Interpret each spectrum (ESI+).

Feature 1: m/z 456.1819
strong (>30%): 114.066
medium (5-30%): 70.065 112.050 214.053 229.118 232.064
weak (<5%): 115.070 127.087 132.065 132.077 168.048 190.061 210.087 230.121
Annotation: Formula candidates: C16H30N3O12+, score 0.69. Assuming C16H30N3O12+: fragments: 229.118 C10H17N2O4+, 114.066 C4H8N3O+, 112.050 C4H6N3O+, 70.065 C4H8N+. Observed at 0.3 min.

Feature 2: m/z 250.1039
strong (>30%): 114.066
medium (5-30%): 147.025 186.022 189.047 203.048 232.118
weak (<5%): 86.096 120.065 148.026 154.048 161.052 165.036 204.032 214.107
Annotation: Tentative composition C11H17NNaO4+. This ion alone may not settle the call. Observed at 0.3 min.

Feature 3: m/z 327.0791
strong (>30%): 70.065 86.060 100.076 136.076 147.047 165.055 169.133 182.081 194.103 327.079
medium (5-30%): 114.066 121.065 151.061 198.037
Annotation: Precursor loses C5H7NO3 to 198.037. Low-mass fragments fit 136.076 C8H10NO+, 121.065 C8H9O+, 114.066 C4H8N3O+, 100.076 C5H10NO+, 86.060 C4H8NO+, 70.065 C4H8N+. Observed at 0.4 min.

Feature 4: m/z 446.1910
strong (>30%): 130.050 [C5H8NO3+]
medium (5-30%): 84.044 [C4H6NO+] 107.049 [C7H7O+] 120.081 [C8H10N+] 129.066 [C5H9N2O2+] 147.076 [C5H11N2O3+] 152.070 [C8H10NO2+] 166.086 [C9H12NO2+] 220.118 [C9H18NO5+] 264.086 [C13H14NO5+ loss of C9H14N2O2] 281.112 [C13H17N2O5+ loss of C9H11NO2]
weak (<5%): 83.060 [C4H7N2+] 101.071 [C4H9N2O+] 263.102
Annotation: Tentative composition C22H28N3O7+. Observed at 0.5 min.

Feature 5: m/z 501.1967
strong (>30%): 175.086 [C10H11N2O+] 221.092 [C11H13N2O3+]
medium (5-30%): 120.081 [C8H10N+] 130.050 [C5H8NO3+] 130.065 [C9H8N+] 132.065 [C5H10NO3+] 137.046 [C5H5N4O+] 158.060 [C10H8NO+] 166.086 [C9H12NO2+] 279.133 [C14H19N2O4+]
weak (<5%): 114.066 [C4H8N3O+] 204.065 [C11H10NO3+] 222.096 281.112 [C13H17N2O5+]
Annotation: Tentative composition C24H29N4O8+. Observed at 0.5 min.

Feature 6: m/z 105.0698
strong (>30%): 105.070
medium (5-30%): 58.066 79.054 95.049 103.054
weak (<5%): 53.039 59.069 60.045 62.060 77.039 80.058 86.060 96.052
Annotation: Tentative composition C8H9+. This spectrum alone may not be enough to confirm it. Observed at 0.7 min.

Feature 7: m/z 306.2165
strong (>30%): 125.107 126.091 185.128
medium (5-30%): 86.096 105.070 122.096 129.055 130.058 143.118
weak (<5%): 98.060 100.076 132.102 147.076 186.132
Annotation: Low-mass fragments fit 143.118 C7H15N2O+, 126.091 C7H12NO+, 125.107 C7H13N2+, 122.096 C8H12N+, 105.070 C8H9+, 86.096 C5H12N+. Formula candidates: C17H28N3O2+, score 0.22. Observed at 0.7 min.

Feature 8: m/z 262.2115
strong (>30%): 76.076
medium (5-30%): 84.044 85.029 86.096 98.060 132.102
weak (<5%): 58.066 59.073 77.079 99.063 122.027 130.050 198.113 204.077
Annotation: Low-mass fragments fit 132.102 C6H14NO2+, 86.096 C5H12N+, 76.076 C3H10NO+. Formula candidates: C12H28N3O3+, score 0.13. Observed at 0.7 min.

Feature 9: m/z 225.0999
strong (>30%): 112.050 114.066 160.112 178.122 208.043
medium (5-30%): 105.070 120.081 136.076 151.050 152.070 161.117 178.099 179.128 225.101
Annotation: Low-mass fragments fit 160.112 C11H14N+, 152.070 C8H10NO2+, 136.076 C8H10NO+, 120.081 C8H10N+, 114.066 C4H8N3O+, 112.050 C4H6N3O+, 105.070 C8H9+. Observed at 0.7 min.

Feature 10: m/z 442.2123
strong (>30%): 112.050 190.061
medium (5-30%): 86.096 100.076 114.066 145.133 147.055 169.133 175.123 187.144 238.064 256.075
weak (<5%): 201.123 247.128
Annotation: Formula candidates: C27H28N3O3+, score 0.54. The first would be C27H27N3O3 as [M+H]+. Assuming C27H28N3O3+: main product ions: 256.075 C18H10NO+, 201.123 C9H17N2O3+, 190.061 C9H8N3O2+, 187.144 C9H19N2O2+, 175.123 C11H15N2+, 169.133 C9H17N2O+, 147.055 C8H7N2O+, 145.133 C7H17N2O+, 114.066 C4H8N3O+, 112.050 C4H6N3O+, 100.076 C5H10NO+, 86.096 C5H12N+. Observed at 0.7 min.

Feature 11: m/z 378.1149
strong (>30%): 202.084 [C10H13NNaO2+ loss of C6H8O6] 378.115 [C16H21NNaO8+ (precursor)]
medium (5-30%): 114.066 127.039 [C6H7O3+] 166.050 [C8H8NO3+] 167.070 [C9H11O3+] 203.087
weak (<5%): 85.028 86.096 137.059 139.039 170.092 259.068 275.016
Annotation: Tentative composition C16H21NNaO8+. This ion alone may not settle the call. Observed at 0.7 min.

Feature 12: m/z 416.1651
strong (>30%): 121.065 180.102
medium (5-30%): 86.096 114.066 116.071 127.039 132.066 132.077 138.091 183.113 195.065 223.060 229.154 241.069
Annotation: Low-mass fragments fit 138.091 C8H12NO+, 132.066 C5H10NO3+, 127.039 C6H7O3+, 121.065 C8H9O+, 116.071 C5H10NO2+, 114.066 C4H8N3O+, 86.096 C5H12N+. Formula candidates: C17H26N3O9+, score 0.16. Observed at 0.8 min.

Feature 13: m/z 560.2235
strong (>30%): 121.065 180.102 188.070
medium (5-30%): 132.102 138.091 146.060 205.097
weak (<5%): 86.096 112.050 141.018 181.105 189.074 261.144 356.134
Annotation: Low-mass fragments fit 138.091 C8H12NO+, 132.102 C6H14NO2+, 121.065 C8H9O+. Formula candidates: C27H34N3O10+, score 0.28. Observed at 0.8 min.

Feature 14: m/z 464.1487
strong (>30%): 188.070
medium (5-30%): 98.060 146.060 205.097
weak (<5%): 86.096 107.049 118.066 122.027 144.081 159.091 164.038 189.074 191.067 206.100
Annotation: Formula candidates: C21H26N3O7S+, score 0.53. The first would be C21H25N3O7S as [M+H]+. Assuming C21H26N3O7S+: peaks explained: 205.097 C11H13N2O2+, 188.070 C11H10NO2+, 146.060 C9H8NO+, 98.060 C5H8NO+. Observed at 0.8 min.

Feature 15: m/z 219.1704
strong (>30%): 100.076 [C5H10NO+ loss of C5H13NO2]
medium (5-30%): 61.040 72.081 [C4H10N+ loss of C6H13NO3] 76.039 [C2H6NO2+ loss of C8H17NO] 85.065 [C5H9O+ loss of C5H14N2O2] 90.055 [C3H8NO2+ loss of C7H15NO] 99.044 [C5H7O2+ loss of C5H16N2O] 114.091 [C6H12NO+ loss of C4H11NO2] 118.086 [C5H12NO2+ loss of C5H11NO] 142.086 [C7H12NO2+ loss of C3H11NO] 144.102 [C7H14NO2+ loss of C3H9NO] 146.060 160.097 [C7H14NO3+ loss of C3H9N] 174.112 [C8H16NO3+ loss of C2H7N]
Annotation: Tentative composition C10H23N2O3+. Observed at 0.9 min.

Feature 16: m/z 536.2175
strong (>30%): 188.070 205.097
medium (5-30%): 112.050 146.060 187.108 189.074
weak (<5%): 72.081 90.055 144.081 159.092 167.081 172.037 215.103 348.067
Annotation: Low-mass fragments fit 112.050 C4H6N3O+. Formula candidates: C32H30N3O5+, score 0.35. Observed at 0.9 min.

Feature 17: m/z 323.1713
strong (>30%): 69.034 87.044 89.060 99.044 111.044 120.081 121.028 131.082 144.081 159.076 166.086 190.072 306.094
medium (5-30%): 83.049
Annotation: Low-mass fragments fit 159.076 C6H11N2O3+, 144.081 C10H10N+, 131.082 C5H11N2O2+, 120.081 C8H10N+, 111.044 C6H7O2+, 99.044 C5H7O2+, 89.060 C4H9O2+, 87.044 C4H7O2+, 83.049 C5H7O+, 69.034 C4H5O+. Formula candidates: C15H23N4O4+, score 0.19. Observed at 1.2 min.

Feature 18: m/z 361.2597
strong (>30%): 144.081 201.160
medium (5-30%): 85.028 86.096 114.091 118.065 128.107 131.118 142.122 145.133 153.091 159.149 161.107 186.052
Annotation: Low-mass fragments fit 161.107 C10H13N2+, 159.149 C8H19N2O+, 145.133 C7H17N2O+, 144.081 C10H10N+, 142.122 C8H16NO+, 131.118 C6H15N2O+, 128.107 C7H14NO+, 118.065 C8H8N+, 114.091 C6H12NO+, 86.096 C5H12N+, 85.028 C4H5O2+. Formula candidates: C20H33N4O2+, score 0.26. Observed at 1.2 min.

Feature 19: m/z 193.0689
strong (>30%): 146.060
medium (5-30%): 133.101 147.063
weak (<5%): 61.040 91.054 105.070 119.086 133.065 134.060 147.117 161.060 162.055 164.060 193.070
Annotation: C10H10NO3+; most likely C10H9NO3 as [M+H]+. No structure assigned. What was isolated is the M+1 isotope of that ion. Observed at 1.3 min.

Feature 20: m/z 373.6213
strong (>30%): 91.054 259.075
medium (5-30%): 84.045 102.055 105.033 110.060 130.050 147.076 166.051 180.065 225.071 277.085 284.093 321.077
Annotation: Low-mass fragments fit 147.076 C5H11N2O3+, 130.050 C5H8NO3+, 110.060 C6H8NO+, 102.055 C4H8NO2+, 91.054 C7H7+, 84.045 C4H6NO+. Observed at 1.5 min.

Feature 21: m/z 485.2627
strong (>30%): 130.050 [C5H8NO3+]
medium (5-30%): 69.070 [C5H9+] 84.044 [C4H6NO+] 97.065 [C6H9O+] 114.091 [C6H12NO+] 129.066 [C5H9N2O2+] 147.076 [C5H11N2O3+] 226.107 [C11H16NO4+] 243.134 [C11H19N2O4+]
weak (<5%): 70.065 101.071 [C4H9N2O+] 114.066 197.129 225.123 [C11H17N2O3+]
Annotation: Tentative composition C22H37N4O8+. Class: Carboxylic acids and derivatives. Observed at 1.8 min.

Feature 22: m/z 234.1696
strong (>30%): 60.045 [C2H6NO+ loss of C9H18O3] 61.040 69.070 [C5H9+ loss of C6H15NO4] 135.081 [C9H11O+ loss of C2H13NO3] 143.070 148.079 161.081 [C7H13O4+ loss of C4H11N] 163.075 164.038 180.138 [C11H18NO+ loss of 3 H2O] 198.148 [C11H20NO2+ loss of 2 H2O] 216.160 [C11H22NO3+ loss of H2O] 234.170 [C11H24NO4+ (precursor)]
medium (5-30%): 217.108
Annotation: Tentative composition C11H24NO4+. Observed at 1.9 min.

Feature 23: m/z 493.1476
strong (>30%): 161.060 [C10H9O2+] 193.086 [C11H13O3+]
medium (5-30%): 61.040 70.065 105.070 [C8H9+] 114.066 133.065 [C9H9O+] 229.154
weak (<5%): 86.060 162.063 194.089 221.154 305.011 323.022
Annotation: Tentative composition C27H25O9+. Observed at 2.0 min.

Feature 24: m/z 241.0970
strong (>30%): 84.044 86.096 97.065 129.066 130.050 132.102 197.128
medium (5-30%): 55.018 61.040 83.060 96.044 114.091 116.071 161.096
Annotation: Low-mass fragments fit 116.071 C5H10NO2+, 97.065 C6H9O+, 96.044 C5H6NO+, 86.096 C5H12N+, 83.060 C4H7N2+, 55.018 C3H3O+. Observed at 2.1 min.

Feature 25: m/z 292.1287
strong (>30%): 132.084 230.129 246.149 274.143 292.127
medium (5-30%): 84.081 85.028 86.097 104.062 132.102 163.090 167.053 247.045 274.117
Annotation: Low-mass fragments fit 132.102 C6H14NO2+, 86.097 C5H12N+, 85.028 C4H5O2+, 84.081 C5H10N+. Observed at 2.1 min.

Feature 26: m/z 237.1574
strong (>30%): 237.157 [C11H22N2NaO2+ (precursor)]
medium (5-30%): 61.040 74.060 [C3H8NO+ loss of C8H14NNaO] 91.054 [C7H7+ loss of C4H15N2NaO2] 102.055 [C4H8NO2+ loss of C7H14NNa] 120.065
weak (<5%): 56.050 [C3H6N+ loss of C8H16NNaO2] 148.112 [C10H14N+ loss of CH8NNaO2] 159.117 175.124 192.102 193.050 201.128 219.137
Annotation: C11H22N2NaO2+; most likely C11H22N2O2 as [M+Na]+. No structure assigned. This ion alone may not settle the call. Observed at 2.2 min.

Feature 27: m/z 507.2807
strong (>30%): 70.065 [C4H8N+] 116.071 [C5H10NO2+] 120.081 [C8H10N+] 263.139 [C14H19N2O3+]
medium (5-30%): 264.144
weak (<5%): 71.069 86.096 121.084 130.050 151.075 166.087 217.133 247.100
Annotation: Tentative composition C25H39N4O7+. This spectrum alone may not be enough to confirm it. Observed at 2.2 min.

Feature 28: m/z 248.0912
strong (>30%): 120.081 [C8H10N+ loss of C5H4O4] 202.086 [C12H12NO2+ loss of CH2O2]
medium (5-30%): 71.049 [C4H7O+ loss of C9H7NO3] 91.054 [C7H7+ loss of C6H7NO4] 100.076 [C5H10NO+ loss of C8H4O3] 101.023 [C4H5O3+ loss of C9H9NO] 103.054 [C8H7+ loss of C5H7NO4] 107.049 [C7H7O+ loss of C6H7NO3] 131.049 [C9H7O+ loss of C4H7NO3] 133.101 [C10H13+ loss of C3HNO4] 156.081 [C11H10N+ loss of C2H4O4] 174.091 [C11H12NO+ loss of C2H2O3] 184.075 [C12H10NO+ loss of CH2O2 + H2O] 203.089
Annotation: Tentatively N-succinyl-phenylalanine, O=C(O)CCC(=O)NC(Cc1ccccc1)C(=O)O (C13H15NO5, [M+H-H2O]+). Observed at 2.7 min.
Possible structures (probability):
- N-succinyl-phenylalanine, O=C(O)CCC(=O)NC(Cc1ccccc1)C(=O)O as [M+H-H2O]+: 51%
- 2-(2,5-dioxopyrrolidin-1-yl)-3-phenylpropanoic acid, O=C(O)C(Cc1ccccc1)N1C(=O)CCC1=O as [M+H]+: 10%
- none of these: 39%

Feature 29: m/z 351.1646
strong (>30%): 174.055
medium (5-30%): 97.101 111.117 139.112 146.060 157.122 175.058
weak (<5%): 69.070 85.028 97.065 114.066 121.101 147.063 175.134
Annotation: Tentative composition C15H27O9+. This ion alone may not settle the call. Some main peaks are unassigned, so the spectrum may be mixed. Observed at 2.7 min.

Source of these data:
Organism or sample type: Homo sapiens
Mass spectrometer: Q Exactive
This injection: method: C18 RP-UHPLC, positive mode, Q Exactive; material: urine; clinical group: no diabetes, overweight
Title: IIN - Seed Urine Data
